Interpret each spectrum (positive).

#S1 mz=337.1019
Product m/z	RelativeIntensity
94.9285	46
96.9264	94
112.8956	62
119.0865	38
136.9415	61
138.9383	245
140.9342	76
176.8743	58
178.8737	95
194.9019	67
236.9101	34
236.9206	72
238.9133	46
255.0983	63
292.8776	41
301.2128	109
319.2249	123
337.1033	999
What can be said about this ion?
Tentative composition C18H18NaO5+. Another ion of the same compound would help confirm this. Elutes at 28 s.

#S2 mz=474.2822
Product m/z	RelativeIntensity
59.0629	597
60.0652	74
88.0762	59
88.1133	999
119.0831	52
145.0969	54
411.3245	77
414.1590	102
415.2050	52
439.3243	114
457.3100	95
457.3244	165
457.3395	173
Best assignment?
Fragments with one fitting formula: 145.0969 C6H13N2O2+, 88.0762 C4H10NO+. Elutes at 33 s.

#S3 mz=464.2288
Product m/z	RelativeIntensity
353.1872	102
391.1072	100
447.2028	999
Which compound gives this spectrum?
Losses from the precursor: NH3 to 447.2028. Candidate ion formulas, none certain: C25H35KN3O3+ 0.73. The first would be C25H35N3O3 as [M+K]+. Elutes at 46 s.

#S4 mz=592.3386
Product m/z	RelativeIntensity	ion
104.1068	33	C5H14NO+
533.2619	426	C27H43NaO7P+ (C3H9N lost)
575.4072	20
592.3350	999	C30H52NNaO7P+ precursor
What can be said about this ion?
Probably LPC 22:5, C30H52NO7P, as [M+Na]+. Elutes at 90 s.

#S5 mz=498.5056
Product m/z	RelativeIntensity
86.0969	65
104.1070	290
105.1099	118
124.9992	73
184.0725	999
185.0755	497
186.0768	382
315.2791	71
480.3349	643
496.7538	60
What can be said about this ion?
Fragments with one fitting formula: 104.1070 C5H14NO+, 86.0969 C5H12N+. Often a marker: 104.1070 (choline); isomers are possible. Elutes at 96 s.

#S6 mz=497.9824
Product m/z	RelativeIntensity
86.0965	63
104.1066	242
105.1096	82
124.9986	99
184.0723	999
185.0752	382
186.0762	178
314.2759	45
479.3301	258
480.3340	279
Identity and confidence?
Fragments with one fitting formula: 104.1066 C5H14NO+, 86.0965 C5H12N+. Often a marker: 104.1066 (choline); isomers are possible. Elutes at 99 s.

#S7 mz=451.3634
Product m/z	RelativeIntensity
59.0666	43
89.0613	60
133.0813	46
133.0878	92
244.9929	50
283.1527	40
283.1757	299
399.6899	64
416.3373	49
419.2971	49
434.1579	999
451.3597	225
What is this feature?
Tentative composition C24H51O7+. Another ion of the same compound would help confirm this. Elutes at 101 s.

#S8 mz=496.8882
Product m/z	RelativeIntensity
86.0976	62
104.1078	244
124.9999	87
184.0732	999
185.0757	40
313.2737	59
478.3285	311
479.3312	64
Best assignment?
Fragments with one fitting formula: 104.1078 C5H14NO+, 86.0976 C5H12N+. Often a marker: 104.1078 (choline); isomers are possible. Elutes at 102 s.

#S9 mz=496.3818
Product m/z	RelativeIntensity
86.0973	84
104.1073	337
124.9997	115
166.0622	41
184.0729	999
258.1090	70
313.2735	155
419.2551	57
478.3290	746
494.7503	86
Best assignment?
Fragments with one fitting formula: 104.1073 C5H14NO+, 86.0973 C5H12N+. Often a marker: 104.1073 (choline); isomers are possible. Elutes at 104 s.

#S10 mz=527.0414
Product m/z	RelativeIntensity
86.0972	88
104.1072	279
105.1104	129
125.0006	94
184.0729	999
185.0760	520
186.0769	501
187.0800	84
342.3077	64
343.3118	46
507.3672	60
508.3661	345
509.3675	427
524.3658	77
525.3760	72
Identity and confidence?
Fragments with one fitting formula: 104.1072 C5H14NO+, 86.0972 C5H12N+. Often a marker: 104.1072 (choline); isomers are possible. Elutes at 143 s.

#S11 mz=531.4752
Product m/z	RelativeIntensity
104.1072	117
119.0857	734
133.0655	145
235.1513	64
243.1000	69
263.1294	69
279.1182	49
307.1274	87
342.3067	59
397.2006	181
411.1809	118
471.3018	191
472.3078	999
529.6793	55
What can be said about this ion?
Fragments with one fitting formula: 119.0857 C9H11+, 104.1072 C5H14NO+. Elutes at 145 s.

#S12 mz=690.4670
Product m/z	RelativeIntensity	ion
149.0228	39	C8H5O3+
167.0325	10
184.0729	215	C5H15NO4P+
391.2826	167	C24H39O4+
405.2185	12
630.4835	51
648.4827	19
673.4015	10
688.2441	16
690.4677	999	C36H69NO9P+ precursor
Which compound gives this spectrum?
Tentatively the lipid PS 30:0 (C36H70NO10P, [M+H-H2O]+). Elutes at 186 s.

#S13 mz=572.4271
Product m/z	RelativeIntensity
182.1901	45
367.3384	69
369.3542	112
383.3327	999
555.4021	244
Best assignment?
Losses from the precursor: NH3 to 555.4021. Candidate ion formulas, none certain: C30H58N3O7+ 0.31; C31H62N3O2S2+ 0.09. Elutes at 237 s.

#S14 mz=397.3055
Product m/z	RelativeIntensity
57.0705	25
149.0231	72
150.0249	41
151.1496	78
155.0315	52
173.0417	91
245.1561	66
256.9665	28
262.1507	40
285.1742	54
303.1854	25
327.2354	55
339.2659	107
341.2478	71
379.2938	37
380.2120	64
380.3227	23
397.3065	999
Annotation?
Fragments with one fitting formula: 57.0705 C4H9+. Elutes at 255 s.

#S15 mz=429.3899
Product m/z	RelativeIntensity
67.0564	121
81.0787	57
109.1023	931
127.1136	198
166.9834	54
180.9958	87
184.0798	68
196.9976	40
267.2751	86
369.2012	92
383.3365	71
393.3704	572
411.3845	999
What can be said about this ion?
Losses from the precursor: 2 H2O to 393.3704. Fragments with one fitting formula: 109.1023 C8H13+. Candidate ion formulas, none certain: C26H53O4+ 0.37. Elutes at 280 s.

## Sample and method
Run type: pooled QC
Method: reversed phase LC-QTOF
Data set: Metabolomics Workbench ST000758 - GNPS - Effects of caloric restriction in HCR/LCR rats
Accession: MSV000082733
